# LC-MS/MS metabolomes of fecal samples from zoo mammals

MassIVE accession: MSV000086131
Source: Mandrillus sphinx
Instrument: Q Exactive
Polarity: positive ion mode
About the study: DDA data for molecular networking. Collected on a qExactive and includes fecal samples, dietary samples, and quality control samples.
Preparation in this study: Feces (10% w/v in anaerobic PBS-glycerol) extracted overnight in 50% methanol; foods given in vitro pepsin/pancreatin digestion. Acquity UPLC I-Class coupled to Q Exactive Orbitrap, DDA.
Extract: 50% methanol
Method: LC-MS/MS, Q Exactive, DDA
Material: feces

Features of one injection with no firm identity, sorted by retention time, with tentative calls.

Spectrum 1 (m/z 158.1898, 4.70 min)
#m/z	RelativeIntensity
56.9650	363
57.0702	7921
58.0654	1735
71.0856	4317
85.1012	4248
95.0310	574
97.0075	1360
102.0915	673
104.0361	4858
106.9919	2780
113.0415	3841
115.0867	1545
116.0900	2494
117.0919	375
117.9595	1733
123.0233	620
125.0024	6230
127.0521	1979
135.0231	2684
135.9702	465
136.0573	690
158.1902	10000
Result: Ion formula C10H24N+; adduct and structure open.

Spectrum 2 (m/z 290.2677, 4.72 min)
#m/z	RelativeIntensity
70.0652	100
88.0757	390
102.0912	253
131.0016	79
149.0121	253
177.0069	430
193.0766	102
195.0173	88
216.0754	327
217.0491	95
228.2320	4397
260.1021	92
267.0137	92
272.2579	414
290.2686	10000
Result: Likely 2-[decyl-[2-(2-hydroxyethoxy)ethyl]amino]ethanol, CCCCCCCCCCN(CCO)CCOCCO or a close isomer (C16H35NO3, [M+H]+). Estimated probability 0.75.
Candidates for C16H35NO3 [M+H]+, with the chance of each: 2-[decyl-[2-(2-hydroxyethoxy)ethyl]amino]ethanol, CCCCCCCCCCN(CCO)CCOCCO, p=75% | other, p=25%
Peak assignments: m/z 290.2686 C16H36NO3+ (precursor) | m/z 272.2579 C16H34NO2+ | m/z 228.2320 C14H30NO+ | m/z 102.0912 C5H12NO+ | m/z 88.0757 C4H10NO+

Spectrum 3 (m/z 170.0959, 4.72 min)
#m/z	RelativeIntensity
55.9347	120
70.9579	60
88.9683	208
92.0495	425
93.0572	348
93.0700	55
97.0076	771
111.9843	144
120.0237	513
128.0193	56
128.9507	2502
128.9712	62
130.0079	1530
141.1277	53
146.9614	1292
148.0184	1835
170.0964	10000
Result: Tentative composition C12H12N+.

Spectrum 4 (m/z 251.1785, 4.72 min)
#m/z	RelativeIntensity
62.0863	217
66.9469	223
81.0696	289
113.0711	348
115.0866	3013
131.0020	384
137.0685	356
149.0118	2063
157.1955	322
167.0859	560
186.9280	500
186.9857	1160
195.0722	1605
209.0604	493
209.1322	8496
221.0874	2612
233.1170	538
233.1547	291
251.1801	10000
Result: Tentative composition C19H23+.

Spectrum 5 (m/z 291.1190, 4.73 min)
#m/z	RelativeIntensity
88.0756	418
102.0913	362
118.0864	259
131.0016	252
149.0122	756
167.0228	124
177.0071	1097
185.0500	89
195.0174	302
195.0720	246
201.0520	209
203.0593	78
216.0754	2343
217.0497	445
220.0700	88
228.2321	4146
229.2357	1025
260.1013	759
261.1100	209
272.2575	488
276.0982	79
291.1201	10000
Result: Tentative composition C14H20NaO5+.

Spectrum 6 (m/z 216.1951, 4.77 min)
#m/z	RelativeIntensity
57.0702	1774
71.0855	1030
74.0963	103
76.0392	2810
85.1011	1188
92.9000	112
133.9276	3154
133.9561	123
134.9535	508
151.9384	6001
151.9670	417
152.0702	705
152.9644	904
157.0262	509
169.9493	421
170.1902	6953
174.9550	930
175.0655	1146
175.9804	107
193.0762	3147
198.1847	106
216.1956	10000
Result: Ion C12H26NO2+, likely [M+H]+ of C12H25NO2; structure open.

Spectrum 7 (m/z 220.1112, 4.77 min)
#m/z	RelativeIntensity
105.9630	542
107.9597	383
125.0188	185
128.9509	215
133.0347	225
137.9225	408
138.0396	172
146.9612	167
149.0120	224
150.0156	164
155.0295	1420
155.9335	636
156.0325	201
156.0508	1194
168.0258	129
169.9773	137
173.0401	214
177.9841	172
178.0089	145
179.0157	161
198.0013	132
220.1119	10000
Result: Ion formula C16H14N+; adduct and structure open. A better scan would help confirm this.

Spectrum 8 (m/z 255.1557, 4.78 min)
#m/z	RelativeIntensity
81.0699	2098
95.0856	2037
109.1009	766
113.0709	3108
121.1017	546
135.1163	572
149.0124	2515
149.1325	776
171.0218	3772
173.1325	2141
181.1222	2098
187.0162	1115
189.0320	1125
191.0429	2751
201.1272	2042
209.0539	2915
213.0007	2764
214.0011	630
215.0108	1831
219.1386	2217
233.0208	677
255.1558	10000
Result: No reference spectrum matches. No confident formula.

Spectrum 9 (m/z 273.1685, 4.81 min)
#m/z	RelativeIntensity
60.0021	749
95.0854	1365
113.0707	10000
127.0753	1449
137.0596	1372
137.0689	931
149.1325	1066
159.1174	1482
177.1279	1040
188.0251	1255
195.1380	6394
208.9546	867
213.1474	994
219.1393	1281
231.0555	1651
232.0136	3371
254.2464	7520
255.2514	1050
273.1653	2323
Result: Ion formula C14H25O5+; adduct and structure open. A better scan would help confirm this.

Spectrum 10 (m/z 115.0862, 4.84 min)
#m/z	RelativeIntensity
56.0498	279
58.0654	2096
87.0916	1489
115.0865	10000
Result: [M+H]+ of C5H10N2O; best candidate, uncertain: 1,3-Dimethyl-2-imidazolidinone, CN1CCN(C)C1=O. Estimated probability 0.68.
Candidates for C5H10N2O [M+H]+, with the chance of each: 1,3-Dimethyl-2-imidazolidinone, CN1CCN(C)C1=O, p=68% | 1-methylpiperazin-2-one, CN1CCNCC1=O, p=7% | other, p=25%
Peak assignments: m/z 115.0865 C5H11N2O+ (precursor) | m/z 87.0916 C4H11N2+ | m/z 58.0654 C3H8N+ | m/z 56.0498 C3H6N+

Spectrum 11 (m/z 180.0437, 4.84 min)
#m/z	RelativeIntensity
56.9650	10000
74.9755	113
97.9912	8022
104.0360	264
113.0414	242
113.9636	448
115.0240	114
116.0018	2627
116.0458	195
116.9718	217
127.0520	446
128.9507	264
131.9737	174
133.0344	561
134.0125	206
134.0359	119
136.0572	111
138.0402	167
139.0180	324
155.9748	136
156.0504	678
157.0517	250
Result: Probably not a sample metabolite as such: calcium adduct ion, CaC6H10N3O+. Estimated probability 0.94.

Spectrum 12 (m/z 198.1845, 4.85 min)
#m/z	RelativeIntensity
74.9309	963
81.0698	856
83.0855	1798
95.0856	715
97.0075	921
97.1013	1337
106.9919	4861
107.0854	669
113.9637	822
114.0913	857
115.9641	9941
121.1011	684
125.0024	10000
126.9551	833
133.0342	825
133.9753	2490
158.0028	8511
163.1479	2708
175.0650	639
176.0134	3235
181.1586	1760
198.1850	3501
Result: Tentative composition C12H24NO+. Much of the strong signal is not assigned to this ion.

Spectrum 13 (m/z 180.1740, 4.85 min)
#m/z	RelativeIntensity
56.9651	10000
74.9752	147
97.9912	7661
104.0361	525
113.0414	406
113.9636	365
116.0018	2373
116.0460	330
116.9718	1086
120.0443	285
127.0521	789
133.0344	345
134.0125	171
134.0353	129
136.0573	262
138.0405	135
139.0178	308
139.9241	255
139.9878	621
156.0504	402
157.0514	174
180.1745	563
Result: Tentative composition C12H22N+. This ion alone may not settle the call. Much of the strong signal is not assigned to this ion.

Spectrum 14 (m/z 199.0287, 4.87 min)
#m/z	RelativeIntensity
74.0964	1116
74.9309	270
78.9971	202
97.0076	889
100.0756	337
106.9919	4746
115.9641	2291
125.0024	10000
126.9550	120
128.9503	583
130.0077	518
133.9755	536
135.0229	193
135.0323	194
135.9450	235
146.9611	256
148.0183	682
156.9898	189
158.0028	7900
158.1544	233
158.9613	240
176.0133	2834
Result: Likely inorganic or metal-containing ion. A better scan would help confirm this. Estimated probability 0.78.

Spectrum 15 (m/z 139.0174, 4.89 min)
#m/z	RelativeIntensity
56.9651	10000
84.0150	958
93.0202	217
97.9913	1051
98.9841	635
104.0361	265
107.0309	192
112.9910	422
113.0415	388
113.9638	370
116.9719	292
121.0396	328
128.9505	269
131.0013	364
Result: Probably not a sample metabolite as such: calcium adduct ion, CaC4H7N2O+. Estimated probability 0.92.
